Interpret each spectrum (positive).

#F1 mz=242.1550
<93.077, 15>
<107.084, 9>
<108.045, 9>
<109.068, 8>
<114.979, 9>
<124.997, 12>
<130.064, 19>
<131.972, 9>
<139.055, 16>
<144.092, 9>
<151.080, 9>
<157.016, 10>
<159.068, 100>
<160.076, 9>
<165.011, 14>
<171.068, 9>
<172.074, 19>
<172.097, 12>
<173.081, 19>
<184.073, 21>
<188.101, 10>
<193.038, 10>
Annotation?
Composition C16H20NO+; not identified further. tR 5.0 min.

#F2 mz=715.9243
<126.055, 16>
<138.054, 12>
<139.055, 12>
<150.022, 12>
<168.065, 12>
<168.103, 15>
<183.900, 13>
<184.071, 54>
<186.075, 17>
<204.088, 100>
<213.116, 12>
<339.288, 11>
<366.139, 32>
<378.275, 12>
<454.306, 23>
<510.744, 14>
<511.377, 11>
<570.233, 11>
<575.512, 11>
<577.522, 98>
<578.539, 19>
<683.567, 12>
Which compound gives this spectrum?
By mass alone: 168.103 C9H14NO2+, 139.055 C11H7+, 126.055 C6H8NO2+. tR 8.5 min.

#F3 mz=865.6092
<139.076, 7> <C8H11O2+>
<184.072, 11> <C5H15NO4P+>
<185.079, 8>
<216.065, 8> <C12H10NO3+>
<283.287, 11>
<390.292, 7>
<391.272, 8>
<393.298, 58>
<393.349, 9>
<394.300, 20>
<394.379, 8>
<395.291, 7>
<473.304, 20>
<494.667, 10>
<495.297, 100>
<496.306, 22>
<497.299, 10> <C22H46N2O8P+>
<497.335, 7>
<510.545, 7>
<603.522, 17>
<605.548, 7>
<813.133, 7>
Which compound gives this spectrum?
Ion formula probably C48H86N2O9P+. Estimated probability 0.57. tR 9.0 min.

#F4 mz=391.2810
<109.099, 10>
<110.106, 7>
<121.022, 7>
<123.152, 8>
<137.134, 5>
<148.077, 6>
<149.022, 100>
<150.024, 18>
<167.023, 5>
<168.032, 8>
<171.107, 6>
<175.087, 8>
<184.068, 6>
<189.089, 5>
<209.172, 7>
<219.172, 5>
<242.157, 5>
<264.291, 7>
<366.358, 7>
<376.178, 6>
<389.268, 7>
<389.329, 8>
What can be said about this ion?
Ion formula probably C22H40NaO4+. tR 9.0 min.

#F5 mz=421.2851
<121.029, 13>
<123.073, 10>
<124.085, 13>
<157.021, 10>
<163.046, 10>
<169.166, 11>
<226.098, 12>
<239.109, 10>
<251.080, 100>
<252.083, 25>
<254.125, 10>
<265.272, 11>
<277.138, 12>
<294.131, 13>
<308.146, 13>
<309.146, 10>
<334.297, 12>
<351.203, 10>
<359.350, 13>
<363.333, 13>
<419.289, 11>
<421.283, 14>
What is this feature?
Likely formula C27H36N2O2 ([M+H]+, ion C27H37N2O2+). tR 9.5 min.

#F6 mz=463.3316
<109.102, 6>
<165.159, 8>
<223.086, 9> <C14H11N2O+>
<239.080, 12> <C14H11N2O2+>
<240.086, 9>
<242.286, 12> <C16H36N+>
<251.081, 100> <C15H11N2O2+>
<252.085, 20>
<252.142, 8>
<254.280, 6>
<283.122, 6>
<349.909, 6>
<350.200, 36> <C22H26N2O2+•>
<351.205, 55> <C22H27N2O2+>
<352.212, 17>
<352.271, 7>
<353.208, 8>
<363.207, 7> <C23H27N2O2+>
<435.472, 6>
<446.756, 6>
<448.337, 7>
<463.337, 13>
What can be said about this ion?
Likely formula C30H42N2O2 ([M+H]+, ion C30H43N2O2+). Estimated probability 0.80. tR 10.2 min.
Ranked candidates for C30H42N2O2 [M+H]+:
  1,4-bis(2-ethylhexylamino)anthracene-9,10-dione, CCCCC(CC)CNc1ccc(NCC(CC)CCCC)c2c1C(=O)c1ccccc1C2=O, p=0.25
  1,4-bis(octylamino)anthracene-9,10-dione, CCCCCCCCNc1ccc(NCCCCCCCC)c2c1C(=O)c1ccccc1C2=O, p=0.10
  1-(2-ethylhexylamino)-4-(octylamino)anthracene-9,10-dione, CCCCCCCCNc1ccc(NCC(CC)CCCC)c2c1C(=O)c1ccccc1C2=O, p=0.05
  1,5-bis(octylamino)anthracene-9,10-dione, CCCCCCCCNc1cccc2c1C(=O)c1cccc(NCCCCCCCC)c1C2=O, p=0.05
  1,8-bis(octylamino)anthracene-9,10-dione, CCCCCCCCNc1cccc2c1C(=O)c1c(NCCCCCCCC)cccc1C2=O, p=0.04
  not listed, p=0.51

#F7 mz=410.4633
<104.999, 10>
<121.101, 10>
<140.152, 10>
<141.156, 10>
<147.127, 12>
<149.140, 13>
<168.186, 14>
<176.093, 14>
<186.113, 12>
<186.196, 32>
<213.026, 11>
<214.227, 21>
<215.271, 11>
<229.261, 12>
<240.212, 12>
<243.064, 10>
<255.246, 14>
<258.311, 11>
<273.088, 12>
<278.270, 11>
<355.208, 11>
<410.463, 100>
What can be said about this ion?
By mass alone: 149.140 C5H17N4O+, 121.101 C9H13+. tR 10.6 min.

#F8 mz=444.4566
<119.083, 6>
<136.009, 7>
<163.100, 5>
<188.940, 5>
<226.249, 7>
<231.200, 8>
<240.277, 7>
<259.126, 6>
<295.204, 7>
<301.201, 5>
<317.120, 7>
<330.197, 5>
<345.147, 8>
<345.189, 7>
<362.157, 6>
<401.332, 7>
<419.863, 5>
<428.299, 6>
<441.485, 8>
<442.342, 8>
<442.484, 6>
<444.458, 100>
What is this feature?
Ion formula probably C31H58N+. tR 12.1 min.

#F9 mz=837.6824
<112.931, 9>
<146.985, 7> <C4H4O4P+>
<149.013, 8>
<184.073, 100> <C5H15NO4P+>
<185.078, 32>
<186.075, 8>
<187.072, 8>
<208.001, 8> <C5H7NO6P+>
<247.095, 10>
<285.999, 8>
<296.961, 10>
<362.272, 7>
<382.861, 7>
<404.965, 7>
<430.896, 7>
<515.212, 7>
<661.620, 8> <C42H81N2O3+>
<700.654, 7>
<775.970, 7>
<780.574, 9>
<834.636, 7>
<835.660, 8>
Annotation?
Likely formula C49H93N2O6P ([M+H]+, ion C49H94N2O6P+). Estimated probability 0.74. tR 13.2 min.

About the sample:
Species named by the depositors: Pseudomonas aeruginosa group
Acquired on: maXis
Setting: pH 5.5
Material: sputum culture in artificial CF medium
Health: cystic fibrosis
Study: WinCF pH Experiments
Tags: cystic fibrosis
